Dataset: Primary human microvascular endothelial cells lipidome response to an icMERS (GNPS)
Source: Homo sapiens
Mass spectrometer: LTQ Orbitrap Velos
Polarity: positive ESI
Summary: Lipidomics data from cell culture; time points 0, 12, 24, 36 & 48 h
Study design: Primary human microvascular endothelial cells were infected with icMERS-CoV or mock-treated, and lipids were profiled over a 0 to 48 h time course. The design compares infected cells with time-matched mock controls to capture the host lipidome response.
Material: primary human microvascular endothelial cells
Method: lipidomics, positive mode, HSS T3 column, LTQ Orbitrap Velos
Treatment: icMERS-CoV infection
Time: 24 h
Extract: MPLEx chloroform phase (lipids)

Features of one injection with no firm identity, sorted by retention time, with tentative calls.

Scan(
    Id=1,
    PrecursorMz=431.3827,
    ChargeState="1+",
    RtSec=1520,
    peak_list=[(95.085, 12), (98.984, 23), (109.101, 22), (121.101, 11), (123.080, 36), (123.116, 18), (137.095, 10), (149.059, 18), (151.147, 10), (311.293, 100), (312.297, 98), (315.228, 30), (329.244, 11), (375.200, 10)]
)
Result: Fragments with one fitting formula: 151.147 C11H19+, 137.095 C9H13O+, 123.116 C9H15+, 123.080 C8H11O+, 121.101 C9H13+, 109.101 C8H13+, 95.085 C7H11+.

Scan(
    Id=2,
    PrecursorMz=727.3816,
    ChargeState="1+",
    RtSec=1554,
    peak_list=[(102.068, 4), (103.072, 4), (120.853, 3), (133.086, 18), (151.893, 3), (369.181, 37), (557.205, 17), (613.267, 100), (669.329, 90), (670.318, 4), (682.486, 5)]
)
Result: Fragments with one fitting formula: 133.086 C6H13O3+. Commonly read as 133.086 (polyethylene glycol unit), though other structures fit. Ranked ion formulas (unconfirmed): C32H59N2O16+ (score 0.08, explains 73%).

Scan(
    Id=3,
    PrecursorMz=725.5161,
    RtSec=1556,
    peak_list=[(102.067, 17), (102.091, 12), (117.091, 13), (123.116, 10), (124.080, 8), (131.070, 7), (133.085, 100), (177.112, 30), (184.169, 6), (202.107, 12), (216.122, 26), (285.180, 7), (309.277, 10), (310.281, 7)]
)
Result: Fragments with one fitting formula: 133.085 C6H13O3+, 131.070 C6H11O3+, 123.116 C9H15+, 117.091 C6H13O2+, 102.091 C5H12NO+. Commonly read as 133.085 (polyethylene glycol unit), though other structures fit.

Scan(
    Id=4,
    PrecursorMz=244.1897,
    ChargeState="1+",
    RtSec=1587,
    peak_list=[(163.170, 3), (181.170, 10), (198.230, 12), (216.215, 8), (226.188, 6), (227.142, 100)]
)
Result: The ion is C13H26NO3+. This scan alone may not settle the call. Some main peaks are unassigned, so the spectrum may be mixed.

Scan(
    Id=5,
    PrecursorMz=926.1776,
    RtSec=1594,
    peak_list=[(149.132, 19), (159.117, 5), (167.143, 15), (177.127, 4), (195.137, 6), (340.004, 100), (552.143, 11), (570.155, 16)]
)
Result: Fragments with one fitting formula: 167.143 C11H19O+, 149.132 C11H17+.

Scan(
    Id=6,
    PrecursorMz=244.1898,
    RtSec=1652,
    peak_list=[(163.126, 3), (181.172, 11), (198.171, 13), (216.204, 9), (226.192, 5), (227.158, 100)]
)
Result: The ion is C13H26NO3+. This scan alone may not settle the call. Some main peaks are unassigned, so the spectrum may be mixed.

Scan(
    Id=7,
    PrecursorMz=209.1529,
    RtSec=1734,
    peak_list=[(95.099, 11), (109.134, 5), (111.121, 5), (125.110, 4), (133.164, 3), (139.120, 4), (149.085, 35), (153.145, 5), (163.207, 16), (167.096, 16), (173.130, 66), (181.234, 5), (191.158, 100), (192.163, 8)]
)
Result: The ion is C13H21O2+. This scan alone may not settle the call. Some main peaks are unassigned, so the spectrum may be mixed.

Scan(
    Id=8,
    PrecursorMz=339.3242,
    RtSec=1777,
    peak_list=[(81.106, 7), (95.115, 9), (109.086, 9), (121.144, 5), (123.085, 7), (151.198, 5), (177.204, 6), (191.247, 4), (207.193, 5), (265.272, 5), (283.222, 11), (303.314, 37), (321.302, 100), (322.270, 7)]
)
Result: The ion is C22H43O2+. This scan alone may not settle the call.

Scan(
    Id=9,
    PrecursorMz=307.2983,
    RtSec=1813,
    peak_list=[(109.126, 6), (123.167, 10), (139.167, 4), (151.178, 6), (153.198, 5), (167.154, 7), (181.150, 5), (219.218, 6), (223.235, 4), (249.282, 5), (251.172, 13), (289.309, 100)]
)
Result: Tentative composition C21H39O+. Another ion of the same compound would help confirm this. Some main peaks are unassigned, so the spectrum may be mixed.

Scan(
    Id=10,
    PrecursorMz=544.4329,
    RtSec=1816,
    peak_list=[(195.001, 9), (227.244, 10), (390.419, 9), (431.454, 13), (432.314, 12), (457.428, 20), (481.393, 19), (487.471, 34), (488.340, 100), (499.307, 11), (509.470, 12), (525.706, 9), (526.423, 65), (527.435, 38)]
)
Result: Tentative composition C34H58NO4+.

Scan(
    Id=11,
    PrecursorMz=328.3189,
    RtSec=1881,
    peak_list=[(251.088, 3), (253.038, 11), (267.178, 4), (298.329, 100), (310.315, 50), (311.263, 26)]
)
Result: Tentative composition C20H42NO2+. This scan alone may not settle the call.

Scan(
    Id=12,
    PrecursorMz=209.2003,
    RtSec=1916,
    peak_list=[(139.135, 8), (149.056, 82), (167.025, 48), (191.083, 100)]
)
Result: The ion is C13H25N2+. This scan alone may not settle the call. Some main peaks are unassigned, so the spectrum may be mixed.

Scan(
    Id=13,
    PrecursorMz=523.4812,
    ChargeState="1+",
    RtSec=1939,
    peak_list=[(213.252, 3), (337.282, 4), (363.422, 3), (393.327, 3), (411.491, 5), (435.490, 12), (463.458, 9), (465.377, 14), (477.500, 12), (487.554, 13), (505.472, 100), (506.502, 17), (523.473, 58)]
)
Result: Neutral losses: H2O to 505.472. Ranked ion formulas (unconfirmed): C32H63N2O3+ (score 0.93, explains 25%). If right, neutral C32H62N2O3, [M+H]+. Assuming C32H63N2O3+: main product ions: 505.472 C32H61N2O2+, 435.490 C31H63+.

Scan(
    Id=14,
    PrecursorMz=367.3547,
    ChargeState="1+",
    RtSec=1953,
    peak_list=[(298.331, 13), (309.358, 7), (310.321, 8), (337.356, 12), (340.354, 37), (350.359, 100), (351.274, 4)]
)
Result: Tentative composition C24H47O2+. This scan alone may not settle the call. Some main peaks are unassigned, so the spectrum may be mixed.

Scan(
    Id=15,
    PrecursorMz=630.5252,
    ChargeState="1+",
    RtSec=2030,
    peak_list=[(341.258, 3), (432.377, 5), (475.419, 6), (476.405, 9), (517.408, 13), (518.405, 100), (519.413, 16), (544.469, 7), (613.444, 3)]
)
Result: Ranked ion formulas (unconfirmed): C36H72NO7+ (score 0.22, explains 48%).

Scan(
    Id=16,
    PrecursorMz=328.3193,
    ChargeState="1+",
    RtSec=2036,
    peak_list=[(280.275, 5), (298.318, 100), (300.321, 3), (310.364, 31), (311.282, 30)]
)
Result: The ion is C20H42NO2+.

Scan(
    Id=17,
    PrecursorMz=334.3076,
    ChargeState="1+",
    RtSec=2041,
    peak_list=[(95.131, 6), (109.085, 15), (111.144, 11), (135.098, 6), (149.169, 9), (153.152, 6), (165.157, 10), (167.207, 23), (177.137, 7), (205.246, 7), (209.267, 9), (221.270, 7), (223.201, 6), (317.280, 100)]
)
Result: Tentative composition C22H40NO+. This scan alone may not settle the call.

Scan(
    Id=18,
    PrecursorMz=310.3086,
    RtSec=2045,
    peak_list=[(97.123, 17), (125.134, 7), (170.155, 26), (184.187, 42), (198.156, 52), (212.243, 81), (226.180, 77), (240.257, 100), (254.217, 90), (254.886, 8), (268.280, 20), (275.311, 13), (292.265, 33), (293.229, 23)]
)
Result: Tentative composition C20H40NO+. Another ion of the same compound would help confirm this.

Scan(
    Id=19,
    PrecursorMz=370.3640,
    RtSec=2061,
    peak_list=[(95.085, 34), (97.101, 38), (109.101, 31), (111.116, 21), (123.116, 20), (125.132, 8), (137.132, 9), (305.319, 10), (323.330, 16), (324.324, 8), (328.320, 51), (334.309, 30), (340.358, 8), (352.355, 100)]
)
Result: Neutral losses: H2O to 352.355. Fragments with one fitting formula: 137.132 C10H17+, 125.132 C9H17+, 123.116 C9H15+, 111.116 C8H15+, 109.101 C8H13+, 97.101 C7H13+, 95.085 C7H11+.

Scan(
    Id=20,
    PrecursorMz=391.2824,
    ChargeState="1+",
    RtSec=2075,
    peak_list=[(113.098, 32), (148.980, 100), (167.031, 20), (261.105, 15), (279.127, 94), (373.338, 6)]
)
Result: Tentative composition C24H39O4+. This scan alone may not settle the call. Some main peaks are unassigned, so the spectrum may be mixed.

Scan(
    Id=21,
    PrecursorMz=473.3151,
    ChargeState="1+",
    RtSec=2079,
    peak_list=[(305.129, 13, "C17H22O3P+"), (361.192, 100, "C21H30O3P+"), (417.254, 33, "C25H38O3P+ (C4H8 lost)"), (473.317, 3, "C29H46O3P+ (precursor)")]
)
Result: Ion C29H46O3P+, likely [M+H]+ of C29H45O3P; structure open. Estimated probability 0.70.
Ranked candidates for C29H45O3P [M+H]+: CC(C)(C)c1ccc(OP(C)(=O)Oc2ccc(C(C)(C)C)cc2C(C)(C)C)c(C(C)(C)C)c1 (0.30); bis(2,4-ditert-butylphenyl) methyl phosphite, COP(Oc1ccc(C(C)(C)C)cc1C(C)(C)C)Oc1ccc(C(C)(C)C)cc1C(C)(C)C (0.11); Cc1cc(C(C)(C)C)c(OP(O)Oc2ccc(C(C)(C)C)cc2C(C)(C)C)c(C(C)(C)C)c1 (0.04); Cc1cc(C(C)(C)C)cc(C(C)(C)C)c1OP(O)Oc1ccc(C(C)(C)C)cc1C(C)(C)C (0.03); other (0.52)

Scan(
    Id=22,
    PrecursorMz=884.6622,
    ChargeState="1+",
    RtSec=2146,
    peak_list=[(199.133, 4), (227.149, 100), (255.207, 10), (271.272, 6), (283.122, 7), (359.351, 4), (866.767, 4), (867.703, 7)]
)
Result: The ion is C46H94NO14+. This scan alone may not settle the call. Some main peaks are unassigned, so the spectrum may be mixed.

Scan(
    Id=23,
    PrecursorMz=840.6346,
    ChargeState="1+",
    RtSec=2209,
    peak_list=[(227.165, 100, "C16H21N+•"), (255.319, 5), (359.219, 4), (655.666, 10), (822.682, 7), (823.653, 6)]
)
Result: Tentative composition C44H90NO13+. This scan alone may not settle the call. Estimated probability 0.54.

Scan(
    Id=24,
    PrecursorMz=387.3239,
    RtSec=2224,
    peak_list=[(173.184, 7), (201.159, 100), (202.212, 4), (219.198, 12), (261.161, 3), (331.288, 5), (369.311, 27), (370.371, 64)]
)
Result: Tentative composition C26H43O2+.

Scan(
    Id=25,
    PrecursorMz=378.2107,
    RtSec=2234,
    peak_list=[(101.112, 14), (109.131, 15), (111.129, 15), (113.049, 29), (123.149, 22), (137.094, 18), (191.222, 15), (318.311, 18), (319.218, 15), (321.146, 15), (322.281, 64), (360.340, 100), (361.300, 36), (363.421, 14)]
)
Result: Unassigned.

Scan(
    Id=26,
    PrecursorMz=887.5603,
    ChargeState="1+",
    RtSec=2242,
    peak_list=[(283.006, 15), (341.375, 4), (343.297, 3), (603.429, 3), (605.707, 6), (627.606, 100, "C43H79O2+"), (702.781, 8), (801.739, 6), (828.706, 6), (869.750, 19)]
)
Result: Ion C45H85NaO13P+, likely [M+Na]+ of C45H85O13P; structure open. This scan alone may not settle the call. Estimated probability 0.92.

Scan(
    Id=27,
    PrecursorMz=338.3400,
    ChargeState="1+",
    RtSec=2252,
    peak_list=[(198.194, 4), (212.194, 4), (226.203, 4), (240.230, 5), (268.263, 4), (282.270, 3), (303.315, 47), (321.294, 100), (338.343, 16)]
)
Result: The ion is C22H44NO+. This scan alone may not settle the call. Some main peaks are unassigned, so the spectrum may be mixed.

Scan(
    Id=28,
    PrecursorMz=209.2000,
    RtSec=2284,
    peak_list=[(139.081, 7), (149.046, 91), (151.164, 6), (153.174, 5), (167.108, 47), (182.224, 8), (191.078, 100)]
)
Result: The ion is C13H25N2+. This scan alone may not settle the call. Some main peaks are unassigned, so the spectrum may be mixed.

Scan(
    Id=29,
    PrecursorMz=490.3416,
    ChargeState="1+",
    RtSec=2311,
    peak_list=[(377.172, 6), (378.289, 10), (433.283, 24), (434.282, 100, "C25H41NO3P+ (C4H8 lost)"), (472.457, 19), (473.406, 8)]
)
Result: Tentative composition C29H49NO3P+. Another ion of the same compound would help confirm this. Estimated probability 0.54.
